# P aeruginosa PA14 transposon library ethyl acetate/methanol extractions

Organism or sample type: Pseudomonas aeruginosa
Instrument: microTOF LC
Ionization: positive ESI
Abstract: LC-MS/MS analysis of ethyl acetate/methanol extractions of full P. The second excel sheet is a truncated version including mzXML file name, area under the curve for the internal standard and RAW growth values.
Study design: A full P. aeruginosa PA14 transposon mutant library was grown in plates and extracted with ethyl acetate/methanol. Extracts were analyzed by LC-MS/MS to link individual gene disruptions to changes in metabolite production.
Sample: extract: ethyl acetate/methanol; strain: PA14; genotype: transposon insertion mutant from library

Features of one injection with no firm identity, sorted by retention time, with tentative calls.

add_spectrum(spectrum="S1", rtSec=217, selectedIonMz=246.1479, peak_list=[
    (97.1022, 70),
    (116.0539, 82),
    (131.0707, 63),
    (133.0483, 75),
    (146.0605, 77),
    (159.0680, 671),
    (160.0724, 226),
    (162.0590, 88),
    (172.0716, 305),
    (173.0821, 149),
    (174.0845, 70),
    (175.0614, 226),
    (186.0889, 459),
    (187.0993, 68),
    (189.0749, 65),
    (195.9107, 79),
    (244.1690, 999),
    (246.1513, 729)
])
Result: C15H20NO2+; most likely C15H19NO2 as [M+H]+. No structure assigned.

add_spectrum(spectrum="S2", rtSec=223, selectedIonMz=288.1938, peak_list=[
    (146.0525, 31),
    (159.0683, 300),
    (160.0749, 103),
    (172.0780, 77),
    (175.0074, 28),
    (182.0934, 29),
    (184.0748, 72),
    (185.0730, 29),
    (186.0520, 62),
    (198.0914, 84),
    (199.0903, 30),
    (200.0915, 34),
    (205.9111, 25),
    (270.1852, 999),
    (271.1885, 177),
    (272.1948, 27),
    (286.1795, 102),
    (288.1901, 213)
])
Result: Best ion formula, uncertain: C18H26NO2+. This scan alone may not settle the call.
Assigned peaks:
- m/z 270.1852 C18H24NO+ (loss of H2O)
- m/z 160.0749 C10H10NO+

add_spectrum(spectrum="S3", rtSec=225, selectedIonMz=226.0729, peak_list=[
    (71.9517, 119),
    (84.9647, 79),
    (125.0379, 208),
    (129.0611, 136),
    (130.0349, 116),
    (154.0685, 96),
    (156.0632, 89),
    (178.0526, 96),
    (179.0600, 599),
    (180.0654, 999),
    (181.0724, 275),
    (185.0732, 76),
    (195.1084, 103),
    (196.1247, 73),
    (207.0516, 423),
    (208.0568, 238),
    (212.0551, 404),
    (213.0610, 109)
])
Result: Probably not a sample metabolite as such: calcium adduct ion, CaC6H18O6+. This scan alone may not settle the call.

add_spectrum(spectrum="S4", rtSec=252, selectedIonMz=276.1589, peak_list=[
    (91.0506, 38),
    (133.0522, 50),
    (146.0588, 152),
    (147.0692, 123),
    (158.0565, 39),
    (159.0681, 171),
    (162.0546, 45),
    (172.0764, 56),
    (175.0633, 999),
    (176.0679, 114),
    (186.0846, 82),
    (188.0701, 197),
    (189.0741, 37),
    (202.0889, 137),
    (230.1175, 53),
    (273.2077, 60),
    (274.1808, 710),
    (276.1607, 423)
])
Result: C16H22NO3+; most likely C16H21NO3 as [M+H]+. No structure assigned. Class: Quinolines and derivatives.
Structure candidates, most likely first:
- 2-heptyl-1,3-dihydroxyquinolin-4-one, CCCCCCCc1c(O)c(=O)c2ccccc2n1O as [M+H]+ 0.14
- 1-hydroxy-2-(7-hydroxyheptyl)quinolin-1-ium-4-ol, OCCCCCCCc1cc(O)c2ccccc2[n+]1O as [M+H]+ 0.11
- 3-hydroxy-2-(7-hydroxyheptyl)-1H-quinolin-4-one, OCCCCCCCc1nc2ccccc2c(O)c1O as [M+H]+ (in silico) 0.11
- not listed 0.64
Assigned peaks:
- m/z 276.1607 precursor
- m/z 230.1175 C14H16NO2+ (loss of C2H6O)
- m/z 188.0701 C11H10NO2+ (loss of C5H12O)
- m/z 172.0764 C11H10NO+
- m/z 162.0546 C9H8NO2+
- m/z 146.0588 C9H8NO+

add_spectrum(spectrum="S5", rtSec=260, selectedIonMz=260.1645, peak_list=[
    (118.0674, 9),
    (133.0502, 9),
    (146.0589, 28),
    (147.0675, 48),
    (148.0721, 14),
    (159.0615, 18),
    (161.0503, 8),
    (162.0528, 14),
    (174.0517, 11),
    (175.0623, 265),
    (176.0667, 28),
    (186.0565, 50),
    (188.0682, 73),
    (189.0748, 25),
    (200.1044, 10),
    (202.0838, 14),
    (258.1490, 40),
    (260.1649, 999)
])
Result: C16H22NO2+; most likely C16H21NO2 as [M+H]+. No structure assigned.
Structure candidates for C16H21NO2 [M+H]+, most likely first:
- 2-heptyl-3-hydroxy-4(1H)-Quinolone, CCCCCCCc1nc2ccccc2c(O)c1O 0.38
- not listed 0.62
Assigned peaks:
- m/z 260.1649 precursor
- m/z 202.0838 C12H12NO2+ (loss of C4H10)
- m/z 146.0589 C9H8NO+

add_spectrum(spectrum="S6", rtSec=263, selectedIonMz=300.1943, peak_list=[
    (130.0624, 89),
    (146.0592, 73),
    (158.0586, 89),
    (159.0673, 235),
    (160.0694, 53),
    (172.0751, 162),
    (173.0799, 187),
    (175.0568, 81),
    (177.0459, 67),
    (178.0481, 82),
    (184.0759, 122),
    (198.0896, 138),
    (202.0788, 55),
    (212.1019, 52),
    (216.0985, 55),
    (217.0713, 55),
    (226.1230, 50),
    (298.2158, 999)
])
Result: Best ion formula, uncertain: C19H26NO2+. This scan alone may not settle the call. Some main peaks are unassigned, so the spectrum may be mixed.

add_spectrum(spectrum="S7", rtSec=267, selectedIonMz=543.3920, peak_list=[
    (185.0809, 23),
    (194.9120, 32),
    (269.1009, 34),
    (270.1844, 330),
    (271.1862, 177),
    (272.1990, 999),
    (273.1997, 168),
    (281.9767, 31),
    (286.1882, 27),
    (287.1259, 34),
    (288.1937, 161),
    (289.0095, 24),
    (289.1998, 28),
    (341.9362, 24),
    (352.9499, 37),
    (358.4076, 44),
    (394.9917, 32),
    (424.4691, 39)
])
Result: Best ion formula, uncertain: C36H51N2O2+.
Assigned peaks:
- m/z 288.1937 C18H26NO2+
- m/z 272.1990 C18H26NO+
- m/z 270.1844 C18H24NO+

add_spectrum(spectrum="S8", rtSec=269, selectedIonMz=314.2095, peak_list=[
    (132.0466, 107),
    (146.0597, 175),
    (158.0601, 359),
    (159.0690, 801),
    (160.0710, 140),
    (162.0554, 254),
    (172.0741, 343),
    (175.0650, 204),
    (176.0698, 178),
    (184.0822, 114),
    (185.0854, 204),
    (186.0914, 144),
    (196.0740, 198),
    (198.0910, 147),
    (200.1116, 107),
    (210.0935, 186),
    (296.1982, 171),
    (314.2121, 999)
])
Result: C20H28NO2+; most likely C20H27NO2 as [M+H]+. No structure assigned.
Structure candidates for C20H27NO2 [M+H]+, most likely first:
- 2-((Z)-undec-4'-enyl)-4-hydroxyquinoline N-oxide, CCCCCCC=CCCCc1cc(O)c2ccccc2[n+]1[O-] 0.30
- not listed 0.70
Assigned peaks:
- m/z 314.2121 precursor
- m/z 296.1982 C20H26NO+ (loss of H2O)
- m/z 198.0910 C13H12NO+
- m/z 186.0914 C12H12NO+
- m/z 176.0698 C10H10NO2+
- m/z 172.0741 C11H10NO+
- m/z 162.0554 C9H8NO2+
- m/z 158.0601 C10H8NO+
- m/z 146.0597 C9H8NO+

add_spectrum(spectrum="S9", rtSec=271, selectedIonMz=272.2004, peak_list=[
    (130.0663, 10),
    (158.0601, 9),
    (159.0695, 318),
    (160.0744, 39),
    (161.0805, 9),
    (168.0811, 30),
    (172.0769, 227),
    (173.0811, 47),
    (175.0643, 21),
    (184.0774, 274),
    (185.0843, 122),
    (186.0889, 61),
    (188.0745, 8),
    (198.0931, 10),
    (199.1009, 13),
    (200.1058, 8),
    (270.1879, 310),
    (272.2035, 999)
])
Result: Likely 2-Nonylquinolin-4(1h)-One, CCCCCCCCCc1cc(=O)c2ccccc2[nH]1 or a close isomer (C18H25NO, [M+H]+).

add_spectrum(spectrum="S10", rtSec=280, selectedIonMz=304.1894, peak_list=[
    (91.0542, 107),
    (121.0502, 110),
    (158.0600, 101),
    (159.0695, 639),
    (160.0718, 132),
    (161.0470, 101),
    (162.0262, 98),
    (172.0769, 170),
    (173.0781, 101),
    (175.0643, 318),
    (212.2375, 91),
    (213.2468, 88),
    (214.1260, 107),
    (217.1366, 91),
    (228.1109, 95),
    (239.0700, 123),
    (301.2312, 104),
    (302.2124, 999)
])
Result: Best ion formula, uncertain: C18H26NO3+. This scan alone may not settle the call.

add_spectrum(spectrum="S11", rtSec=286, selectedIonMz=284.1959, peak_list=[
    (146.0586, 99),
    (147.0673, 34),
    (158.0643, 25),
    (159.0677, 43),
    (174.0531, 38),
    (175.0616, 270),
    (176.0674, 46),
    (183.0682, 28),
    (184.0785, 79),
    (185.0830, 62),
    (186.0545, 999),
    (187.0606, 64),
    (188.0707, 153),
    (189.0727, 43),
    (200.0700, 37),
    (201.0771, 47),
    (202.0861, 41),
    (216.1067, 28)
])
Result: Probably not a sample metabolite as such: calcium adduct ion, CaC13H30N3O+.

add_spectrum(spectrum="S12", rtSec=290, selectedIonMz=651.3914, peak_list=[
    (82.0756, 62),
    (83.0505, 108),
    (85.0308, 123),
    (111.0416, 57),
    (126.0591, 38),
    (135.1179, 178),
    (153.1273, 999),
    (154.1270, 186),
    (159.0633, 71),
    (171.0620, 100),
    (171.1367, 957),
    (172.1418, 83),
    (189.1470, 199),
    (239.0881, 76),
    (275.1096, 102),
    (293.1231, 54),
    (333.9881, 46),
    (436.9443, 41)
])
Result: Tentatively Rha-Rha-C10-C10, CCCCCCCC(CC(=O)O)OC(=O)CC(CCCCCCC)OC1OC(C)C(O)C(O)C1OC1OC(C)C(O)C(O)C1O or a related isomer (C32H58O13, [M+H]+). Class: Fatty Acyls.
Structure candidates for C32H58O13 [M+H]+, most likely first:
- Rha-Rha-C10-C10, CCCCCCCC(CC(=O)O)OC(=O)CC(CCCCCCC)OC1OC(C)C(O)C(O)C1OC1OC(C)C(O)C(O)C1O 0.59
- CCCCCCCC(CC(=O)O)OC(=O)CC(CCCCCCC)OC1OC(C)C(O)C(OC2OC(C)C(O)C(O)C2O)C1O 0.12
- not listed 0.29
Assigned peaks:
- m/z 293.1231 C12H21O8+
- m/z 239.0881 C19H11+
- m/z 189.1470 C10H21O3+
- m/z 171.1367 C10H19O2+
- m/z 159.0633 C7H11O4+
- m/z 153.1273 C10H17O+
- m/z 135.1179 C10H15+
- m/z 83.0505 C5H7O+

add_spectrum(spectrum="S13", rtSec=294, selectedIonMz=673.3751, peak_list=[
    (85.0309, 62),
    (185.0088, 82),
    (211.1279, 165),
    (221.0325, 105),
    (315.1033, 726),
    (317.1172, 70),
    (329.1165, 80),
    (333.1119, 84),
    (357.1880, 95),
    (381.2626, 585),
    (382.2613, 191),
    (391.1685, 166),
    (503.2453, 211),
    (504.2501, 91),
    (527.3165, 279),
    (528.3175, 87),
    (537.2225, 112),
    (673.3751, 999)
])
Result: Tentatively Rha-Rha-C10-C10, CCCCCCCC(CC(=O)O)OC(=O)CC(CCCCCCC)OC1OC(C)C(O)C(O)C1OC1OC(C)C(O)C(O)C1O or a related isomer (C32H58O13, [M+Na]+).
Structure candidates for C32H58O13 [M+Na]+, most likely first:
- Rha-Rha-C10-C10, CCCCCCCC(CC(=O)O)OC(=O)CC(CCCCCCC)OC1OC(C)C(O)C(O)C1OC1OC(C)C(O)C(O)C1O 0.61
- CCCCCCCC(CC(=O)O)OC(=O)CC(CCCCCCC)OC1OC(C)C(O)C(OC2OC(C)C(O)C(O)C2O)C1O 0.06
- CCCCCCCC(CC(=O)O)OC(=O)CC(CCCCCCC)OC1(OC2OC(C)C(O)C(O)C2O)COC(C)C(O)C1O 0.05
- CCCCCC(C)C(CC(=O)O)OC(=O)CC(OC1OC(C)C(O)C(O)C1OC1OC(C)C(O)C(O)C1O)C(C)CCCCC 0.04
- not listed 0.24
Assigned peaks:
- m/z 673.3751 precursor
- m/z 527.3165 C26H48NaO9+
- m/z 211.1279 C10H20NaO3+
- m/z 185.0088 C7H5O6+

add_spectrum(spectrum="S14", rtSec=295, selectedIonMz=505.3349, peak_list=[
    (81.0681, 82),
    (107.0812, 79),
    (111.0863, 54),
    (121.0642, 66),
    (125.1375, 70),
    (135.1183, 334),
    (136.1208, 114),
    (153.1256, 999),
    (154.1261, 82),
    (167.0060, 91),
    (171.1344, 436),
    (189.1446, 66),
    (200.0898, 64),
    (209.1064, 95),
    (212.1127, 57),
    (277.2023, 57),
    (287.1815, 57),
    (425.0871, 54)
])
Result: Tentatively Rha-C10-C10, CCCCCCCC(CC(=O)O)OC(=O)CC(CCCCCCC)OC1OC(C)C(O)C(O)C1O or a related isomer (C26H48O9, [M+H]+). This scan alone may not settle the call.
Structure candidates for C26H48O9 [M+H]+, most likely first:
- Rha-C10-C10, CCCCCCCC(CC(=O)O)OC(=O)CC(CCCCCCC)OC1OC(C)C(O)C(O)C1O 0.51
- not listed 0.49
Assigned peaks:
- m/z 277.2023 C14H29O5+
- m/z 153.1256 C10H17O+
- m/z 135.1183 C10H15+
- m/z 121.0642 C8H9O+
- m/z 81.0681 C6H9+

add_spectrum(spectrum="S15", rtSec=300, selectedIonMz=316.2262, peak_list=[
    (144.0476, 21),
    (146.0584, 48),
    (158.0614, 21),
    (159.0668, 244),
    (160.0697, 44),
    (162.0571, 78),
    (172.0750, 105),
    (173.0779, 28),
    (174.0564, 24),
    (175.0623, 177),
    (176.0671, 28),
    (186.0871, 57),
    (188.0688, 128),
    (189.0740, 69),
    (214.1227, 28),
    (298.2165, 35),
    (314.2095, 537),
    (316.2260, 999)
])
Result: C20H30NO2+; most likely C20H29NO2 as [M+H]+. No structure assigned.

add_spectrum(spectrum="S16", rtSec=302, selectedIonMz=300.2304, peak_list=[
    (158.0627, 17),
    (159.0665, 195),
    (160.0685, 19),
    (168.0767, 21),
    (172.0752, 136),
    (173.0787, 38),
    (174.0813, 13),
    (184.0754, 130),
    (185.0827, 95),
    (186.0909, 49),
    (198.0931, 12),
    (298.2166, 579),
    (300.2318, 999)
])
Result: Composition C20H30NO+; not identified further.

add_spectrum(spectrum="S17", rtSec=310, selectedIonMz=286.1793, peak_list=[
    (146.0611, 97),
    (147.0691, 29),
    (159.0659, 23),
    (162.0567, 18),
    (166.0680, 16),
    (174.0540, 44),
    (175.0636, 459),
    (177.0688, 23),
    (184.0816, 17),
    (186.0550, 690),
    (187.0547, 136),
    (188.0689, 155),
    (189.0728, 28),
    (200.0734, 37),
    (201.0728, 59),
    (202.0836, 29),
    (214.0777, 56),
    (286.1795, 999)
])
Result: Probably not a sample metabolite as such: calcium adduct ion, CaC15H29NNa+.

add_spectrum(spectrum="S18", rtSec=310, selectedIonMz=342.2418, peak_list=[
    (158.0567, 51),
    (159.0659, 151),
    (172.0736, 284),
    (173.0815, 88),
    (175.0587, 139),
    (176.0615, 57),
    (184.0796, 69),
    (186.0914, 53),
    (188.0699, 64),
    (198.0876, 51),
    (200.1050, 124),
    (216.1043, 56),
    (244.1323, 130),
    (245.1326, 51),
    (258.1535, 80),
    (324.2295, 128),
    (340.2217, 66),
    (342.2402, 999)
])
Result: C22H32NO2+; most likely C22H31NO2 as [M+H]+. No structure assigned.

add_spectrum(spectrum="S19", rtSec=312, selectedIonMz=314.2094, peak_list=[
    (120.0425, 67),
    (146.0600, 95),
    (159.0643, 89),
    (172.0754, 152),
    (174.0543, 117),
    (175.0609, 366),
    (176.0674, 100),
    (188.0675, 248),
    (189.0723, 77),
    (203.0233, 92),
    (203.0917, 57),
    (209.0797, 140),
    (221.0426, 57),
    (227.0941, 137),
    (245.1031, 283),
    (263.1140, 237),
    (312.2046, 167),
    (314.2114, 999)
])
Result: Best ion formula, uncertain: C20H28NO2+.

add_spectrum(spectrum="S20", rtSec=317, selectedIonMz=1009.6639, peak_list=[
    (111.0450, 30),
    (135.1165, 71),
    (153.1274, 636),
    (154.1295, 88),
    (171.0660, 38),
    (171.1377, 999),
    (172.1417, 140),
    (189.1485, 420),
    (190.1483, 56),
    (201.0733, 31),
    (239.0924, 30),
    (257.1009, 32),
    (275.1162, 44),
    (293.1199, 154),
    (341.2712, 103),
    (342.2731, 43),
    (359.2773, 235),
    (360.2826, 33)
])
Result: Best ion formula, uncertain: C52H97O18+.
Structure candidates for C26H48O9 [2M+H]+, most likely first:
- Rha-C10-C10, CCCCCCCC(CC(=O)O)OC(=O)CC(CCCCCCC)OC1OC(C)C(O)C(O)C1O 0.30
- not listed 0.70
Assigned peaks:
- m/z 341.2712 C20H37O4+
- m/z 189.1485 C10H21O3+
- m/z 171.1377 C10H19O2+
- m/z 153.1274 C10H17O+
- m/z 135.1165 C10H15+

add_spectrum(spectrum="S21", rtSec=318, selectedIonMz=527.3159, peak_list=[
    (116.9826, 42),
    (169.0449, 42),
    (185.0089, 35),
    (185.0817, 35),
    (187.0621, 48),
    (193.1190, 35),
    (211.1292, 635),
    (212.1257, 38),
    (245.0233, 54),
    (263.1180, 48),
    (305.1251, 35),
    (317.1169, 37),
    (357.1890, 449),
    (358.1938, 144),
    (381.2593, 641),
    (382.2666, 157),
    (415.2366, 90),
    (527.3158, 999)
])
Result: Likely Rha-C10-C10, CCCCCCCC(CC(=O)O)OC(=O)CC(CCCCCCC)OC1OC(C)C(O)C(O)C1O or a close isomer (C26H48O9, [M+Na]+). Class: Fatty Acyls.
Structure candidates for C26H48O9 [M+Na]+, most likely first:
- Rha-C10-C10, CCCCCCCC(CC(=O)O)OC(=O)CC(CCCCCCC)OC1OC(C)C(O)C(O)C1O 0.70
- CCCCCCCCC(OC(=O)CC(CCCCCCC)OC1OC(C)C(O)C(O)C1O)C(=O)O 0.03
- not listed 0.27
Assigned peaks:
- m/z 527.3158 precursor
- m/z 415.2366 C21H35O8+
- m/z 381.2593 C20H38NaO5+
- m/z 317.1169 C12H22NaO8+
- m/z 305.1251 C13H21O8+
- m/z 211.1292 C10H20NaO3+
- m/z 193.1190 C10H18NaO2+
- m/z 187.0621 C8H11O5+
- m/z 185.0817 C9H13O4+
- m/z 185.0089 C7H5O6+
- m/z 116.9826 C3HO5+

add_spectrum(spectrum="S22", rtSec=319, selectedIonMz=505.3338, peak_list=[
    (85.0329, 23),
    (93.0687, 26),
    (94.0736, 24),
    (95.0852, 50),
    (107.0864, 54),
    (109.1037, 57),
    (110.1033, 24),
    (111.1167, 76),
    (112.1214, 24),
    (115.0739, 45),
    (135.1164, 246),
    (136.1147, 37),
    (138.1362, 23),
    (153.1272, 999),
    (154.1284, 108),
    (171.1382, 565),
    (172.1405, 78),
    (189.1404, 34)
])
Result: Likely Rha-C10-C10, CCCCCCCC(CC(=O)O)OC(=O)CC(CCCCCCC)OC1OC(C)C(O)C(O)C1O or a close isomer (C26H48O9, [M+H]+).
Structure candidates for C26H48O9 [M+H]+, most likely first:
- Rha-C10-C10, CCCCCCCC(CC(=O)O)OC(=O)CC(CCCCCCC)OC1OC(C)C(O)C(O)C1O 0.77
- not listed 0.23
Assigned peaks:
- m/z 171.1382 C10H19O2+
- m/z 153.1272 C10H17O+
- m/z 135.1164 C10H15+
- m/z 115.0739 C6H11O2+
- m/z 111.1167 C8H15+
- m/z 107.0864 C8H11+
- m/z 95.0852 C7H11+

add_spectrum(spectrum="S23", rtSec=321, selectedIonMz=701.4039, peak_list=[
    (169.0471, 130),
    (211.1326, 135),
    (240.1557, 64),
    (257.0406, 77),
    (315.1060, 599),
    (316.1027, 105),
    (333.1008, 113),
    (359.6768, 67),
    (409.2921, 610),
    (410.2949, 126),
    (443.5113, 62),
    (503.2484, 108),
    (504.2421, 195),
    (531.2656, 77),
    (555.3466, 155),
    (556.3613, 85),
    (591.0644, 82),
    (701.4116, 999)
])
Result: Best ion formula, uncertain: C34H62NaO13+. This scan alone may not settle the call.
Assigned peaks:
- m/z 701.4116 precursor
- m/z 555.3466 C28H52NaO9+
- m/z 169.0471 C6H10NaO4+

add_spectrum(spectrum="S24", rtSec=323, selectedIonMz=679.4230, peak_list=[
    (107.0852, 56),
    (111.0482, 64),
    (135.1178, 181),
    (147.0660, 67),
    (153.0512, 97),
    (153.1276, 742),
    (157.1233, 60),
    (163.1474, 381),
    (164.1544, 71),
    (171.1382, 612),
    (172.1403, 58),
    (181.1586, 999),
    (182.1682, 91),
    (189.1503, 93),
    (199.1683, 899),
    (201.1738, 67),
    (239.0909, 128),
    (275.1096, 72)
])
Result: Tentatively CCCCCCCCCC(CC(=O)OC(CCCCCCC)CC(=O)O)OC1OC(C)C(O)C(O)C1OC1OC(C)C(O)C(O)C1O or a related isomer (C34H62O13, [M+H]+).
Structure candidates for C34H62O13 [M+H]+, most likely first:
- CCCCCCCCCC(CC(=O)OC(CCCCCCC)CC(=O)O)OC1OC(C)C(O)C(O)C1OC1OC(C)C(O)C(O)C1O 0.17
- CCCCCCCCCC(CC(=O)O)OC(=O)CC(CCCCCCC)OC1OC(C)C(O)C(O)C1OC1OC(C)C(O)C(O)C1O 0.14
- not listed 0.69
Assigned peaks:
- m/z 239.0909 C12H15O5+
- m/z 199.1683 C12H23O2+
- m/z 189.1503 C10H21O3+
- m/z 181.1586 C12H21O+
- m/z 171.1382 C10H19O2+
- m/z 163.1474 C12H19+
- m/z 157.1233 C9H17O2+
- m/z 153.1276 C10H17O+
- m/z 147.0660 C6H11O4+
- m/z 135.1178 C10H15+
- m/z 107.0852 C8H11+

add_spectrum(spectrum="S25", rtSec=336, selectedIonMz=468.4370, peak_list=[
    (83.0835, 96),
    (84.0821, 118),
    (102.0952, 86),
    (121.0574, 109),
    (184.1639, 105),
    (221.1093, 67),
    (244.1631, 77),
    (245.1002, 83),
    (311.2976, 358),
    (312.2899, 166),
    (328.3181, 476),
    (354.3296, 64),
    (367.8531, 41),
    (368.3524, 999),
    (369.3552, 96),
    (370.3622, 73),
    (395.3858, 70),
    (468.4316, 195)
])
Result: Tentatively CCCCCCCCCCCCCCCCCC(=O)OCCN1C(C)(C)CC(O)CC1(C)C or a related isomer (C29H57NO3, [M+H]+).
Structure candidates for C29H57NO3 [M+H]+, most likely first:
- CCCCCCCCCCCCCCCCCC(=O)OCCN1C(C)(C)CC(O)CC1(C)C 0.59
- not listed 0.41
Assigned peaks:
- m/z 395.3858 C26H51O2+ (loss of C3H7NO)
- m/z 368.3524 C23H46NO2+
- m/z 328.3181 C20H42NO2+
- m/z 312.2899 C19H38NO2+
- m/z 311.2976 C20H39O2+
- m/z 84.0821 C5H10N+
